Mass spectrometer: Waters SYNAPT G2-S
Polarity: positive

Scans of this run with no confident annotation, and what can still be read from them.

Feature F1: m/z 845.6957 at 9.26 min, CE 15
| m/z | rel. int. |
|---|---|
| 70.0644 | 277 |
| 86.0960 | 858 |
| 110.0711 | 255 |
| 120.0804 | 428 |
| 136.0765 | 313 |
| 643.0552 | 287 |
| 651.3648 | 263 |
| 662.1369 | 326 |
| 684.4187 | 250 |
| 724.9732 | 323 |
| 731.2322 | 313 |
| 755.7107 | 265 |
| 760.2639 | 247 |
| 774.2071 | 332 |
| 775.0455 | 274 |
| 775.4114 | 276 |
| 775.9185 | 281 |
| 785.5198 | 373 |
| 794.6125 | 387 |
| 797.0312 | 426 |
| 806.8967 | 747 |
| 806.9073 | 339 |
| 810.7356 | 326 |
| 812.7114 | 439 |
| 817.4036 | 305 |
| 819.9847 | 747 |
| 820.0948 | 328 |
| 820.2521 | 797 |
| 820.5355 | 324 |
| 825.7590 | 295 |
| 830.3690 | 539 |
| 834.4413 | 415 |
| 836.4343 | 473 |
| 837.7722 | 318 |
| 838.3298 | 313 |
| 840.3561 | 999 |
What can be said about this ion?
No formula scored well. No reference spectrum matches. The spectrum may be mixed.

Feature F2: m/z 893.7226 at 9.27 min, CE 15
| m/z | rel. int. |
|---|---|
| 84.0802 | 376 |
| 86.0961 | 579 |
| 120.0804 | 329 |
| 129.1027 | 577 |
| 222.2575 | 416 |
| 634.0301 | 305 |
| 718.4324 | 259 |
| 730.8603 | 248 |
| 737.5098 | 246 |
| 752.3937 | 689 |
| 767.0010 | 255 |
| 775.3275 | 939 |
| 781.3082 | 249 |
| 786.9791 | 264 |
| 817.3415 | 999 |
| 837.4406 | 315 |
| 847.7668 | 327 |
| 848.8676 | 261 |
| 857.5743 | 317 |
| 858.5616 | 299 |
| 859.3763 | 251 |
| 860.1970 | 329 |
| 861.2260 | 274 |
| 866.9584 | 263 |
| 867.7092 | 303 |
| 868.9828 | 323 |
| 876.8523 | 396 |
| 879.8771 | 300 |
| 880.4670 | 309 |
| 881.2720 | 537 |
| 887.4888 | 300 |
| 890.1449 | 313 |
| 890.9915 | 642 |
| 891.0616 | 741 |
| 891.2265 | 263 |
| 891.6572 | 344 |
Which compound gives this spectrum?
No formula scored well. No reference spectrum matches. The spectrum may be mixed.

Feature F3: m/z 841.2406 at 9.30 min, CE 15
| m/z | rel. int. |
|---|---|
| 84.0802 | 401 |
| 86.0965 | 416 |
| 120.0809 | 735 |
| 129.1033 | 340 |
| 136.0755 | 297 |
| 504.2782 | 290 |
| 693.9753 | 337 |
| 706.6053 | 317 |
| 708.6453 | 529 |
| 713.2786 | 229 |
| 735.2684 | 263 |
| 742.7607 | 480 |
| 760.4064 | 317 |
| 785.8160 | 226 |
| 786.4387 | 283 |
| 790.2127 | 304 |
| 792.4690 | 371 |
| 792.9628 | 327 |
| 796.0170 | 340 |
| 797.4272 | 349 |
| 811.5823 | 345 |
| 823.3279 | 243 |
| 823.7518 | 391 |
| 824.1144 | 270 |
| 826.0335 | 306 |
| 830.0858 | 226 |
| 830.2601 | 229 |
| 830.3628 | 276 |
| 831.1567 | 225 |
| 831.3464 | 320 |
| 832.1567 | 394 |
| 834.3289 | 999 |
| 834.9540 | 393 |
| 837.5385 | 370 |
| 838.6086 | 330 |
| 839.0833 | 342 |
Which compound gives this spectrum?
No formula scored well. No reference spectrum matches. The spectrum may be mixed.

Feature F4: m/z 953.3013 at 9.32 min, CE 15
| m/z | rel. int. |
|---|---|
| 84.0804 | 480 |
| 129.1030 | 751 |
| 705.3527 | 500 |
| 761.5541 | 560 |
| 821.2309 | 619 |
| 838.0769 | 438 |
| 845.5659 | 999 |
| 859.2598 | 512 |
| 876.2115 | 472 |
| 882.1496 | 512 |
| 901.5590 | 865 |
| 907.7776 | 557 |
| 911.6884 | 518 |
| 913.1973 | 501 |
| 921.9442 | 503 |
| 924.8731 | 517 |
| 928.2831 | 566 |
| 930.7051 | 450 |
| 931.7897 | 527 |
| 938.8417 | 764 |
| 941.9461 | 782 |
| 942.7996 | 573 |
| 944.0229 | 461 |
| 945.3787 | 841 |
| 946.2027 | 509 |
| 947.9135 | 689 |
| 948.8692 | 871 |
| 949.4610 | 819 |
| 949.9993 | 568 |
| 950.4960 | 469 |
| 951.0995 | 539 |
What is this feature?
Likely multiply charged ion. This ion alone may not settle the call. (p = 0.90) The spectrum may be mixed.

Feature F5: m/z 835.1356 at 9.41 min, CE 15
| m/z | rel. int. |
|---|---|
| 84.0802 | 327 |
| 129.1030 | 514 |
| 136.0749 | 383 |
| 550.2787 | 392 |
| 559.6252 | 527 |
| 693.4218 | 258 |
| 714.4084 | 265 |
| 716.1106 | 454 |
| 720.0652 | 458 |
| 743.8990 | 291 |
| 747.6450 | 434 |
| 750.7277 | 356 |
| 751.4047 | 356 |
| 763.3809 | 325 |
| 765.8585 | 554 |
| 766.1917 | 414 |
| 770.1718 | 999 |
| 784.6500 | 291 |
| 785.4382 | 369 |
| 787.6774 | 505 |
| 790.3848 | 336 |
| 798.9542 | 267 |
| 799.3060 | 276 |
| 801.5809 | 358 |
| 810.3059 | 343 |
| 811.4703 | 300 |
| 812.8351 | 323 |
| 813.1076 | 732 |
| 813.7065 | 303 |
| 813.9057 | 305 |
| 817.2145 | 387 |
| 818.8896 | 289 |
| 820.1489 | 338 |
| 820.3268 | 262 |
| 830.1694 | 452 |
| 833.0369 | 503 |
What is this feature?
No formula scored well. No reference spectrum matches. The spectrum may be mixed.

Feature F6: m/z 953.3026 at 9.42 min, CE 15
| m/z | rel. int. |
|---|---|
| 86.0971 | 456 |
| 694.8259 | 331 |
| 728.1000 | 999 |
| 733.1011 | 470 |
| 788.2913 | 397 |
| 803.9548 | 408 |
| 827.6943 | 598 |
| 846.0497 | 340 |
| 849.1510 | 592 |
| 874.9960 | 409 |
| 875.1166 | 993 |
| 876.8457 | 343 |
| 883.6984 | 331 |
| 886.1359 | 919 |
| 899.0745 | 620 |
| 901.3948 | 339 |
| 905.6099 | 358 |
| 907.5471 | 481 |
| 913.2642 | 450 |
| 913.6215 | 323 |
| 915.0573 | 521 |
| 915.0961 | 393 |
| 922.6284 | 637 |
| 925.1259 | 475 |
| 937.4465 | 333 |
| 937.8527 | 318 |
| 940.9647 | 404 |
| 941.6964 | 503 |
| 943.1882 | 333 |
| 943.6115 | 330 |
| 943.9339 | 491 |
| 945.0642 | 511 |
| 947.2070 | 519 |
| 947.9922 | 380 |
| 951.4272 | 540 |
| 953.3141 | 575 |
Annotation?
Likely multiply charged ion. This ion alone may not settle the call. (p = 0.90) The spectrum may be mixed.

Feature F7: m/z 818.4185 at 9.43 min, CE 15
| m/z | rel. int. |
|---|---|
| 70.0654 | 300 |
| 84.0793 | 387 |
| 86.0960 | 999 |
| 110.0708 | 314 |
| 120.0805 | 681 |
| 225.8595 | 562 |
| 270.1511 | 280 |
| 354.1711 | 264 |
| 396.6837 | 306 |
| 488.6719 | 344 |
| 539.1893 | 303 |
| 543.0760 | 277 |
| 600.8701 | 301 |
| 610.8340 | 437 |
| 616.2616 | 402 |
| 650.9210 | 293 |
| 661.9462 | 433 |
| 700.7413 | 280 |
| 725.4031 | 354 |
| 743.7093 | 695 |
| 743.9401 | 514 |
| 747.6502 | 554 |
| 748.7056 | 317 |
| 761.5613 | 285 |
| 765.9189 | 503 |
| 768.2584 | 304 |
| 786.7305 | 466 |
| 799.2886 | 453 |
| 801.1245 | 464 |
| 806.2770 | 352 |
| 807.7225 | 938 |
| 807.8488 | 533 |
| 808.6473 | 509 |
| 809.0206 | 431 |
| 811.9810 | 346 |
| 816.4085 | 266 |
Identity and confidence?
No formula scored well. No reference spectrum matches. The spectrum may be mixed.

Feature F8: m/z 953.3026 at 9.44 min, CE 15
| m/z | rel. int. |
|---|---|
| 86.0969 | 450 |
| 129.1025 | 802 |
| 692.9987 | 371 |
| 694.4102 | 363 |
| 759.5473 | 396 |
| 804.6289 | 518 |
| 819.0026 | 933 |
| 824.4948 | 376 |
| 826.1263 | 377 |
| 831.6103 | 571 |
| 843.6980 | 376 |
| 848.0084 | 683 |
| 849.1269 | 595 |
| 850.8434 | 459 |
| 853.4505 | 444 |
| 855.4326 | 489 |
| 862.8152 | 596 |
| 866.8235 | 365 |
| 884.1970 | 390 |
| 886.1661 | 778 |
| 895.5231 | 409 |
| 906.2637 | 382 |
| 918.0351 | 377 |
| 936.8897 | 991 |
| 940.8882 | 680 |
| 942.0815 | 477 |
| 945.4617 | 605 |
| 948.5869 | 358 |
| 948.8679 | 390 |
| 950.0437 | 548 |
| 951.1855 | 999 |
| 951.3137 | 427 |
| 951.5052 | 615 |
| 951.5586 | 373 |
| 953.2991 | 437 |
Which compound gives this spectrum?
Likely multiply charged ion. This ion alone may not settle the call. (p = 0.90) The spectrum may be mixed.

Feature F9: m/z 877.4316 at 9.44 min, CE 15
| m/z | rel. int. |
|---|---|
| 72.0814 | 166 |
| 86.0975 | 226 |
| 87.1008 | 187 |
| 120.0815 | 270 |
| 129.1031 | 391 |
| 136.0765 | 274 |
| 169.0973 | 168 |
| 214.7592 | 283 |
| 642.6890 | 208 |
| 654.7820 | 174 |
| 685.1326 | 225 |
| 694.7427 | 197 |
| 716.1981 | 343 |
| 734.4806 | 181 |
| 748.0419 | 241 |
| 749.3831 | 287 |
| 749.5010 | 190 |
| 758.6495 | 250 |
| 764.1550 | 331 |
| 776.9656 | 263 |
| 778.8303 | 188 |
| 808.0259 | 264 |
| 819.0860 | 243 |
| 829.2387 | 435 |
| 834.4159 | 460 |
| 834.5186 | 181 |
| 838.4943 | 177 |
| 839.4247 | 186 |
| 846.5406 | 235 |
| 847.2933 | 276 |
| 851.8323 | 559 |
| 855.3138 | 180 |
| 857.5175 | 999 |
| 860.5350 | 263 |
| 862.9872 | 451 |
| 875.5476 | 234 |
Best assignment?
No formula scored well. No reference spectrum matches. The spectrum may be mixed.

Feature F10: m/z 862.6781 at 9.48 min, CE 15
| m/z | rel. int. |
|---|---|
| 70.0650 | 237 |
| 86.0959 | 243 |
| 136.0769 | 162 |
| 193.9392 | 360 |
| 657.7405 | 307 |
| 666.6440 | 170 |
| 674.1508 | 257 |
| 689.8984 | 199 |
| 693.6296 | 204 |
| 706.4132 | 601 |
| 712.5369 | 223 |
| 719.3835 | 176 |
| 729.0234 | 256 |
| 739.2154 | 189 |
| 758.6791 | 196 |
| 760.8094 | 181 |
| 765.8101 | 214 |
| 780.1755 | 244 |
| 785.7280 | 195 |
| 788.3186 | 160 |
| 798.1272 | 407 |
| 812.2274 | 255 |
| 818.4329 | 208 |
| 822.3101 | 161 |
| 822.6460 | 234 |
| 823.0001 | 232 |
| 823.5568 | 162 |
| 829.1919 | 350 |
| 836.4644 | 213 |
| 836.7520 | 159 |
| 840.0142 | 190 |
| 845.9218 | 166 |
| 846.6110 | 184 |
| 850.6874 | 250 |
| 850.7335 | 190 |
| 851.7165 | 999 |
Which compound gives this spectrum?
No formula scored well. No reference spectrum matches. The spectrum may be mixed.

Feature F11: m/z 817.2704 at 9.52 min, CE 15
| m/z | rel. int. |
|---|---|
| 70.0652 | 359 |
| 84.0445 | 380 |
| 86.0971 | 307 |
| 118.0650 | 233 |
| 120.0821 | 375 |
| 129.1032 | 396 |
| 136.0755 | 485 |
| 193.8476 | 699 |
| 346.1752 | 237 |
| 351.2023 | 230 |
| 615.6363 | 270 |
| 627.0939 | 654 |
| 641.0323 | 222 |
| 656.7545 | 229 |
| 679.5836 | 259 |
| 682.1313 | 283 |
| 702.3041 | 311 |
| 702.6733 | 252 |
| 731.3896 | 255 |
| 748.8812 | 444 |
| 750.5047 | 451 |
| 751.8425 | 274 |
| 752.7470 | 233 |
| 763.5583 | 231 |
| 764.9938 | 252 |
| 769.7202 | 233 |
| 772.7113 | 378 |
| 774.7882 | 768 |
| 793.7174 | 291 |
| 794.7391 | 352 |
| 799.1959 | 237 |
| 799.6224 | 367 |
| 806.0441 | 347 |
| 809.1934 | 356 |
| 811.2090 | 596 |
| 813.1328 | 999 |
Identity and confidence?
No formula scored well. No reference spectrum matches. The spectrum may be mixed.

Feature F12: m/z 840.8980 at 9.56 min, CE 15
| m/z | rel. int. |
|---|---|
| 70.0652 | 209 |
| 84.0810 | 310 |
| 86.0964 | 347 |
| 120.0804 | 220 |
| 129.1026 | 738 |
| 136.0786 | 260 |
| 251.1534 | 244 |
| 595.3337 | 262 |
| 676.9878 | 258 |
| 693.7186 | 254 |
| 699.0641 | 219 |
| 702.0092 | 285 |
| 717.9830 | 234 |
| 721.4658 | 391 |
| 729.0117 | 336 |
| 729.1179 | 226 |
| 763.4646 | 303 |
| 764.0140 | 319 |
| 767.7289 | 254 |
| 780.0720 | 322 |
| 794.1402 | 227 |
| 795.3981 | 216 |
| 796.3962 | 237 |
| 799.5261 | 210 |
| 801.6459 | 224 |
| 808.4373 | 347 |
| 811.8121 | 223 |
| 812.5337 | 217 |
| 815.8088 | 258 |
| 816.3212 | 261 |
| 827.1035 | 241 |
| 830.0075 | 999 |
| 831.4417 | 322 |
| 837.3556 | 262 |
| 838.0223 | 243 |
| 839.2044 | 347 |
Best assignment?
No formula scored well. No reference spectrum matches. The spectrum may be mixed.

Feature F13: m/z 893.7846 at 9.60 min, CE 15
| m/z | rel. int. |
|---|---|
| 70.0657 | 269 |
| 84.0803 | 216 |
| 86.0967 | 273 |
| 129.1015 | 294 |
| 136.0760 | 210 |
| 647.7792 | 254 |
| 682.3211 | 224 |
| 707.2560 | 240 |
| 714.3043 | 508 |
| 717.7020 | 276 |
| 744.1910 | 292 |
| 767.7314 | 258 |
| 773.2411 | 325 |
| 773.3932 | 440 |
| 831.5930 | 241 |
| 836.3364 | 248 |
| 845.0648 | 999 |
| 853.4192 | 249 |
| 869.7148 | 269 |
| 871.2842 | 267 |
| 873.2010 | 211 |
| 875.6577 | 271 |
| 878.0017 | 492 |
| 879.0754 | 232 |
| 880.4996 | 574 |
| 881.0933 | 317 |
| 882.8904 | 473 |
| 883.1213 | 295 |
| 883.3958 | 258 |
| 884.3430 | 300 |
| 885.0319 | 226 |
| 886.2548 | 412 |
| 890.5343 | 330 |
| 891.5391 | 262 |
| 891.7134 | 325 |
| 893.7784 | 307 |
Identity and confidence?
No formula scored well. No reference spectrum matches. The spectrum may be mixed.

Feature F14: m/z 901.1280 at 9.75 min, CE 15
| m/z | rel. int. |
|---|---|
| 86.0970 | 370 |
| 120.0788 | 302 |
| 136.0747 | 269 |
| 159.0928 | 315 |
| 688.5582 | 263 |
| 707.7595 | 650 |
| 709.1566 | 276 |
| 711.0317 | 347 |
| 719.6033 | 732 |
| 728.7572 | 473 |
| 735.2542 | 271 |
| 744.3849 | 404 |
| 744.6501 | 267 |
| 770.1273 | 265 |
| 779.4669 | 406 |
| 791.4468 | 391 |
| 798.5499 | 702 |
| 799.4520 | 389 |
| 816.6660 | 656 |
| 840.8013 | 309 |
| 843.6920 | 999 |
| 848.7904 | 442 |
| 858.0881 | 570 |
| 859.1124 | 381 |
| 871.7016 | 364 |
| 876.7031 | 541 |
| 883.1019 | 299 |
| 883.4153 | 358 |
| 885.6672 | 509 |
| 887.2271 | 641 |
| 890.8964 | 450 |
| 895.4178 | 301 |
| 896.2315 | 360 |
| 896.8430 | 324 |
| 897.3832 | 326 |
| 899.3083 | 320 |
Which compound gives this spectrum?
Neutral losses: C2H2O to 859.1124. No formula scored well. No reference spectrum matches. The spectrum may be mixed.

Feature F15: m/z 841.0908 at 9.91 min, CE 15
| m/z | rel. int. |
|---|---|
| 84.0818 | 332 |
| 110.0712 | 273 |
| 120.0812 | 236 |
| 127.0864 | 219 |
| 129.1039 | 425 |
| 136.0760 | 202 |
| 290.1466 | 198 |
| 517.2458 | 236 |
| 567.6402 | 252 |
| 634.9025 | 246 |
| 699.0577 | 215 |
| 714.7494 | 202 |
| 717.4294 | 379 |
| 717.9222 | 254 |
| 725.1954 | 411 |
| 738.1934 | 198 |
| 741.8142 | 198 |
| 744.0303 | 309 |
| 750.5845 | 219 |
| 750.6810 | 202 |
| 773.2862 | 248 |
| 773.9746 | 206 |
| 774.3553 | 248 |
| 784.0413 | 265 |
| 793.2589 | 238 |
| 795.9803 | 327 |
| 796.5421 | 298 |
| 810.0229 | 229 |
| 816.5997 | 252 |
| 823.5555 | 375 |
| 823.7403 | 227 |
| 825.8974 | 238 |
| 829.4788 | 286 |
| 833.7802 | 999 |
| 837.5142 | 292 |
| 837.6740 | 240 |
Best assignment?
No formula scored well. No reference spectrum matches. The spectrum may be mixed.

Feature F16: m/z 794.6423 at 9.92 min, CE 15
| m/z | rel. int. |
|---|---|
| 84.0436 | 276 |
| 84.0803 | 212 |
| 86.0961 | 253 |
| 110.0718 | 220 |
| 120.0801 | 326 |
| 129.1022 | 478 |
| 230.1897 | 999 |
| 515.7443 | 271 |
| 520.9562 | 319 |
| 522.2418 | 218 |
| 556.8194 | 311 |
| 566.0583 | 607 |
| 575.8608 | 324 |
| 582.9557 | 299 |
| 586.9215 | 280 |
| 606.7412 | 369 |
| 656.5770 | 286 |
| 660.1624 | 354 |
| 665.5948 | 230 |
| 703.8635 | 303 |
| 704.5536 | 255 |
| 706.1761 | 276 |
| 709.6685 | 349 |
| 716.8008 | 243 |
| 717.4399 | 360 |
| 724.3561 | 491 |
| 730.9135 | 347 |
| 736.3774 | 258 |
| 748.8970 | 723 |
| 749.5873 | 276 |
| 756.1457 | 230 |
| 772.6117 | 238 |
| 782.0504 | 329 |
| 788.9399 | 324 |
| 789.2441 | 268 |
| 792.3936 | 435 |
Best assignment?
No formula scored well. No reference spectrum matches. The spectrum may be mixed.
